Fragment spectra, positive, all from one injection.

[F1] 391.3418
391.3364,8.5|195.1224,27.1 C8H19O5+ (C14H28 lost)|177.1120,5.3|159.1170,3.1|157.1020,2.2|154.0801,2.1|151.0964,6.5 C6H15O4+|149.0236,5.6|147.1173,3.0|137.1311,2.5
135.8932,1.9|135.8347,1.9|135.1165,2.9|133.0859,39.3|121.1015,2.6|120.9998,2.0|109.1013,2.7|107.0855,2.9|107.0701,7.2 C4H11O3+|100.0913,1.8
97.1016,2.8|93.0695,3.3|89.0597,100.0|85.1012,27.7 C6H13+|83.0855,2.8|71.0858,42.1 C5H11+|69.0701,5.3 C5H9+|57.0704,38.7 C4H9+|55.0549,2.3
Call: [M+H]+ of C22H46O5; a weak lead is 2-[2-[2-(2-tetradecoxyethoxy)ethoxy]ethoxy]ethanol, CCCCCCCCCCCCCCOCCOCCOCCOCCO or something close to it. Class: Organooxygen compounds. Estimated probability 0.65. RT 7.8 min.
Ranked candidates for C22H46O5 [M+H]+: 2-[2-[2-(2-tetradecoxyethoxy)ethoxy]ethoxy]ethanol, CCCCCCCCCCCCCCOCCOCCOCCOCCO 0.65 | none of these 0.35

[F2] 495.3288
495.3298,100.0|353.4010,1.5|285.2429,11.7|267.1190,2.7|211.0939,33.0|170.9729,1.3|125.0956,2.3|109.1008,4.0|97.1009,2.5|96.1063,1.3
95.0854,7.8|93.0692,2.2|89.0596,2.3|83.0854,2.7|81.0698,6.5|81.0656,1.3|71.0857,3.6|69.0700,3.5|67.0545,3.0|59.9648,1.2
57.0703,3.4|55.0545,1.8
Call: Small ions: 125.0956 C8H13O+, 109.1008 C8H13+, 97.1009 C7H13+, 95.0854 C7H11+, 89.0596 C4H9O2+, 83.0854 C6H11+, 81.0698 C6H9+, 71.0857 C5H11+, 69.0700 C5H9+, 67.0545 C5H7+, 57.0703 C4H9+, 55.0545 C4H7+. Formula candidates: C26H48NaO7+, score 0.20. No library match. RT 7.8 min.

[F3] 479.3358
479.3340,100.0 precursor|207.0994,10.6 C10H16NaO3+|164.8573,5.6|164.2019,5.2|125.0960,6.8 C8H13O+|123.0781,5.7 C6H12NaO+|121.1011,4.9 C9H13+|111.0799,5.1 C7H11O+|109.1011,5.3 C8H13+|107.0859,8.1 C8H11+
97.1012,11.1 C7H13+|97.0650,5.6 C6H9O+|95.0854,14.0 C7H11+|93.0700,5.8 C7H9+|89.0596,16.1|85.1013,7.3 C6H13+|83.0851,6.4 C6H11+|81.0701,15.5 C6H9+|71.0858,6.1 C5H11+|69.0701,5.9 C5H9+
67.0545,7.9 C5H7+|57.0703,9.4 C4H9+|55.0547,7.1 C4H7+
Call: Ion formula probably C26H48NaO6+. Estimated probability 0.66. RT 7.8 min.

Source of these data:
Source given for the study: environmental samples
Mass spectrometer: Q Exactive
Method: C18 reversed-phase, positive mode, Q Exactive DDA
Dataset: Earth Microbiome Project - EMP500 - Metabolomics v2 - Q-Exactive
